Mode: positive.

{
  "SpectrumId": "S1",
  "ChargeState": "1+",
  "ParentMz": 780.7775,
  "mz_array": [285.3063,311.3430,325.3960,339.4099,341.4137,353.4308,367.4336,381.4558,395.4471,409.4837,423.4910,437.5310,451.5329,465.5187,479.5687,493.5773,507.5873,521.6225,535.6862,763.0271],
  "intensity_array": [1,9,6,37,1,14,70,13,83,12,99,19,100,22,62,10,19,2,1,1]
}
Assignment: Ion formula probably C50H102NO4+. This scan alone may not settle the call. Elutes at 73.1 min.

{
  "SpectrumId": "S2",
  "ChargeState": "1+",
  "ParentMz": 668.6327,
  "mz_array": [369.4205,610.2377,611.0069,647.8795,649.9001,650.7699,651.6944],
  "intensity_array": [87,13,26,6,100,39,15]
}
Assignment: Ion formula probably C45H82NO2+. This scan alone may not settle the call. Elutes at 73.2 min.

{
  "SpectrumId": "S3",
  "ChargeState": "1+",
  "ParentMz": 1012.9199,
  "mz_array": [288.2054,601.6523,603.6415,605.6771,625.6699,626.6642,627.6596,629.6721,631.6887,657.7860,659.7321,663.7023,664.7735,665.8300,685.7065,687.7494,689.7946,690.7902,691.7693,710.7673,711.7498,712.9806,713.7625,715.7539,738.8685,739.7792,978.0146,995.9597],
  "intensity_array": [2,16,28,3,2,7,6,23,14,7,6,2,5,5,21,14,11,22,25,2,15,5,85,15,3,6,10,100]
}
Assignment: Composition C65H122NO6+; not identified further. This scan alone may not settle the call. Elutes at 73.2 min.

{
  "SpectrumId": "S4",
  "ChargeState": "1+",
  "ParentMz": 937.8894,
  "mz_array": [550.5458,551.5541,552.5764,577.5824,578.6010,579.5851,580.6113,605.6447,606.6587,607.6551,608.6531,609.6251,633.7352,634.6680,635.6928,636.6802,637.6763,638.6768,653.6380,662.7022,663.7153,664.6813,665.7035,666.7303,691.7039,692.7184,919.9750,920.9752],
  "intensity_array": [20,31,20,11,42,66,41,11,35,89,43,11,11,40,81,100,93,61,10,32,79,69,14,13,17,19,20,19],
  "ann": ["","C35H71N2O2+","","","","C37H75N2O2+","","","","","","","","","","","","","","","C44H91N2O+","","","","","","",""]
}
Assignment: Ion formula probably C58H117N2O6+. This ion alone may not settle the call. Estimated probability 0.57. Elutes at 73.2 min.

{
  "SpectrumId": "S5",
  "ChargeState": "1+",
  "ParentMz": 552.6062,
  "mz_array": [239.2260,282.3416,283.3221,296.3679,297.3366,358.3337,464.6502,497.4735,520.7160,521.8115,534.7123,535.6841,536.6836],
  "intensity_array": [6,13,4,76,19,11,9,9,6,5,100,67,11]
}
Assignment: Ion formula probably C37H78NO+. This scan alone may not settle the call. Elutes at 73.2 min.

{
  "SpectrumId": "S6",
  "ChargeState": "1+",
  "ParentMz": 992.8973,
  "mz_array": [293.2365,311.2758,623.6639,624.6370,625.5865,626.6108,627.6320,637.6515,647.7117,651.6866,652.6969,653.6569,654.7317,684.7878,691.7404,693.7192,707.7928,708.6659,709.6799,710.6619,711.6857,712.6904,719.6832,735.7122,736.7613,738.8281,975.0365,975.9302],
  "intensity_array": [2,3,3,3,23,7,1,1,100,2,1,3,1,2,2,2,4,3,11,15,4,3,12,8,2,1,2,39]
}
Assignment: Ion formula probably C65H118NO5+. This scan alone may not settle the call. Elutes at 73.2 min.

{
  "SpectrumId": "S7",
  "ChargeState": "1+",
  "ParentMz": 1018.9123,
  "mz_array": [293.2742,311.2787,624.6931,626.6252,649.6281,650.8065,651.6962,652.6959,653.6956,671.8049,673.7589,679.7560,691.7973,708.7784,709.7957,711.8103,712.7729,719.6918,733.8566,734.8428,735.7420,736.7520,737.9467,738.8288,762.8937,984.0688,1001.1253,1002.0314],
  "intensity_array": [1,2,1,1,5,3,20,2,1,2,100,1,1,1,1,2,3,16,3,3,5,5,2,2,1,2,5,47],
  "ann": ["","","","","C46H81O+","","","","","","C48H97+","","","","","","","C47H91O4+","","","C52H95O+","","","","","","",""]
}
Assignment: Ion formula probably C67H120NO5+. Estimated probability 0.55. Elutes at 73.3 min.

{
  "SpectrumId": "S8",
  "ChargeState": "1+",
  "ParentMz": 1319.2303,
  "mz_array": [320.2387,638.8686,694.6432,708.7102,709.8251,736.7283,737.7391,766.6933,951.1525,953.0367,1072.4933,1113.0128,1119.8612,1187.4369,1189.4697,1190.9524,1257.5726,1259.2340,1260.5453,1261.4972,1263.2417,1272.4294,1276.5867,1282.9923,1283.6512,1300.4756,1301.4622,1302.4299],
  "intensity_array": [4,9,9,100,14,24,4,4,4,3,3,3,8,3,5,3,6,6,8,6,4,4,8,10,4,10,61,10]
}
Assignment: Ion formula probably C90H160NO4+. This ion alone may not settle the call. Some main peaks are unassigned, so the spectrum may be mixed. Elutes at 73.3 min.

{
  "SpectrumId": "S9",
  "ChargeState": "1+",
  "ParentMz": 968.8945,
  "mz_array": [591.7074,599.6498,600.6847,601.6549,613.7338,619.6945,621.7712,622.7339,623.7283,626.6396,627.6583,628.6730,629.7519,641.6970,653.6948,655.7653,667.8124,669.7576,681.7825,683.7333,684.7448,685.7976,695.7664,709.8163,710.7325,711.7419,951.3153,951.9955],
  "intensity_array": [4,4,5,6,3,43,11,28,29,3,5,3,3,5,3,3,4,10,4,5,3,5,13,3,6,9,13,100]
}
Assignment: Ion formula probably C63H118NO5+. This scan alone may not settle the call. Elutes at 73.3 min.

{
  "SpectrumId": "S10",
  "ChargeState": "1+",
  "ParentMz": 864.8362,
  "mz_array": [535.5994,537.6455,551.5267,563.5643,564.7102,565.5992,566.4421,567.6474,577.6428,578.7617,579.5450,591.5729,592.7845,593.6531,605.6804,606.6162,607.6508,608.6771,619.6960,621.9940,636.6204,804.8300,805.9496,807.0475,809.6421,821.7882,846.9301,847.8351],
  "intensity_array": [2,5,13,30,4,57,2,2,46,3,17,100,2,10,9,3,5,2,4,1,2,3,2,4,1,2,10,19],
  "ann": ["","","","","","","","","","","","C39H75O3+","","","","","","","","","","","","","","","",""]
}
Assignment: Ion formula probably C55H110NO5+. Estimated probability 0.80. Elutes at 73.3 min.

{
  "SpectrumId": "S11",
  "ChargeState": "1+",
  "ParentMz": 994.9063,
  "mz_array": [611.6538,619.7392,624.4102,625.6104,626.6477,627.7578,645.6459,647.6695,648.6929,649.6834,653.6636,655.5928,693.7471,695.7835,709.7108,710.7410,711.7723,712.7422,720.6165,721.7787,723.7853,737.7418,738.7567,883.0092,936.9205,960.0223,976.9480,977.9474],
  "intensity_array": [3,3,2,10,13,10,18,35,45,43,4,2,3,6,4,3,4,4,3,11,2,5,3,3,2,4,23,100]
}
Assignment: Ion formula probably C65H118NO5+. The selected precursor is its M+2 isotope peak. Elutes at 73.3 min.

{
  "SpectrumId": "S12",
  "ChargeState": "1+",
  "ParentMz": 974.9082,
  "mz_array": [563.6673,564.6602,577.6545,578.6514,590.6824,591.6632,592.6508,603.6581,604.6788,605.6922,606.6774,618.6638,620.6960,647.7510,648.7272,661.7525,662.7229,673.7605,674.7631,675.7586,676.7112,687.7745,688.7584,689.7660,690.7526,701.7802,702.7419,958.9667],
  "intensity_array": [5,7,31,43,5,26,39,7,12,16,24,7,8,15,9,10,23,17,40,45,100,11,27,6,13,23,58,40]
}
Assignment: Ion formula probably C62H120NO6+. Elutes at 73.3 min.

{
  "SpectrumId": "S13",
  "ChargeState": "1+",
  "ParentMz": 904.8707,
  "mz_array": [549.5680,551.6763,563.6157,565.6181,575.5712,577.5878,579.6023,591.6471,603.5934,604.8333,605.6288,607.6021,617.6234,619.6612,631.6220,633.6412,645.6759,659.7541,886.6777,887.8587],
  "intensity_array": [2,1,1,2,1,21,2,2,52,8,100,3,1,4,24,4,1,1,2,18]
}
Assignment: Ion formula probably C58H114NO5+. This scan alone may not settle the call. Elutes at 73.4 min.

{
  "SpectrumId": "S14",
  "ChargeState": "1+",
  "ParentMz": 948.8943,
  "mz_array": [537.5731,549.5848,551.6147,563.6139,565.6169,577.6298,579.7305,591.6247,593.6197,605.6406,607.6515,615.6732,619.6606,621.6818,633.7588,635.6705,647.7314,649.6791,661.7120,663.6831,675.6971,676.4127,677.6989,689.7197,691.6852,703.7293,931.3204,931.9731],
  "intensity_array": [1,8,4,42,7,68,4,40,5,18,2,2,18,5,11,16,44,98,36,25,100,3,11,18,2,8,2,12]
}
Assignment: Ion formula probably C60H118NO6+. Elutes at 73.4 min.

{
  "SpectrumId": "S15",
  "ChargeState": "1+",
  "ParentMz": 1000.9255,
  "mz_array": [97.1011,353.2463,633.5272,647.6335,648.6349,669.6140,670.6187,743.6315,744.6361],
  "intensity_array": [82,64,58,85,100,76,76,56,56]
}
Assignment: Ion formula probably C64H122NO6+. This scan alone may not settle the call. Elutes at 73.4 min.

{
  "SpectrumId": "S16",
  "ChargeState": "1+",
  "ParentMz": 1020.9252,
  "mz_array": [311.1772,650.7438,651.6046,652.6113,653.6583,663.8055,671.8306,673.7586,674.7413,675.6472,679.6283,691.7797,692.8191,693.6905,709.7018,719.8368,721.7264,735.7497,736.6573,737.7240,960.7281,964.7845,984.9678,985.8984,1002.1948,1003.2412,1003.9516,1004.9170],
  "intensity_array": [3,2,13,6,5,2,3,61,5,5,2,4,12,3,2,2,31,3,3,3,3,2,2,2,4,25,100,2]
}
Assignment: Ion formula probably C67H122NO5+. This scan alone may not settle the call. Elutes at 73.4 min.

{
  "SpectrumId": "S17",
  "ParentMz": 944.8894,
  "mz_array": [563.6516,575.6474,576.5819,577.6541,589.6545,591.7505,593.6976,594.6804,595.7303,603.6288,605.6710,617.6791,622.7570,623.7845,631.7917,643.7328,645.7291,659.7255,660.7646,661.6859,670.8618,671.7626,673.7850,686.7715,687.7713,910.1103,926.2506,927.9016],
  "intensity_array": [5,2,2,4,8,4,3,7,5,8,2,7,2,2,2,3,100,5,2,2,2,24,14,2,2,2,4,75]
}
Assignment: Ion formula probably C61H116NO5+. The selected precursor is its M+2 isotope peak. Elutes at 73.4 min.

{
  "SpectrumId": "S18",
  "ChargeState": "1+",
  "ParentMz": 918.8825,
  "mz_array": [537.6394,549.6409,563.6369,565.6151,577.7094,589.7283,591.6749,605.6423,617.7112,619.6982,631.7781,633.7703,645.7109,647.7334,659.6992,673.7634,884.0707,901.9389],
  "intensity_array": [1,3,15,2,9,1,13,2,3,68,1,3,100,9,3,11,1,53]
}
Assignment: Ion formula probably C59H116NO5+. This scan alone may not settle the call. Elutes at 73.5 min.

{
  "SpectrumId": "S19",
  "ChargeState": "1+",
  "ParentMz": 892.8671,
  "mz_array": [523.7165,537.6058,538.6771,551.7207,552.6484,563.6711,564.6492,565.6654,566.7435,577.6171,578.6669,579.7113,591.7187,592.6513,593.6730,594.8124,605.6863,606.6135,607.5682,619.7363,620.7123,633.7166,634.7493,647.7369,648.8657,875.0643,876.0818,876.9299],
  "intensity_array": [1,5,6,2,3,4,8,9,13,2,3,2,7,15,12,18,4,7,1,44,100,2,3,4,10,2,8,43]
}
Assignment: Ion formula probably C57H114NO5+. This scan alone may not settle the call. Elutes at 73.5 min.

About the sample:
Organism: Homo sapiens
Mass spectrometer: LTQ Orbitrap Velos
Study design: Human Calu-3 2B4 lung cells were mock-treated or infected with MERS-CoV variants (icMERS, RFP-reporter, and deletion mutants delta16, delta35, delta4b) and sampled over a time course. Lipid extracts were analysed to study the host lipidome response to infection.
This injection: treatment: MERS-CoV delta4b mutant infection; method: lipidomics, positive mode; time: 12 hours; material: Calu-3 2B4 cells
Study: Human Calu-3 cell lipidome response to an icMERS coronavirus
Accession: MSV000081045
